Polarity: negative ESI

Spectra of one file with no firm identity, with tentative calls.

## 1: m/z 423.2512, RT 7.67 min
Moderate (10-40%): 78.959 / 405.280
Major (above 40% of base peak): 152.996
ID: A weak lead: LPA 17:0, C20H41O7P, [M-H]-. (p = 0.54).
Peaks:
152.996 = C3H6O5P-
78.959 = O3P-

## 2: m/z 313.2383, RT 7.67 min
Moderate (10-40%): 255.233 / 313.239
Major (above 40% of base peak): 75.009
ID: C18H33O4-; most likely C18H34O4 as [M-H]-. No structure assigned. (p = 0.74).
Peaks:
313.239 = C18H33O4- (precursor)
255.233 = C16H31O2- (loss of C2H2O2)
75.009 = C2H3O3-

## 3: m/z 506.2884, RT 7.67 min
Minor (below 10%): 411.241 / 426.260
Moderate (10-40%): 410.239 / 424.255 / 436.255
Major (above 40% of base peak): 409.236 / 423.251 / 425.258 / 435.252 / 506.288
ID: Best ion formula, uncertain: C24H45NO8P-. This scan alone may not settle the call. (p = 0.81).
Peaks:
506.288 = C24H45NO8P- (precursor)
435.252 = C21H40O7P- (loss of C3H5NO)
423.251 = C20H40O7P- (loss of C4H5NO)
409.236 = C19H38O7P- (loss of C5H7NO)
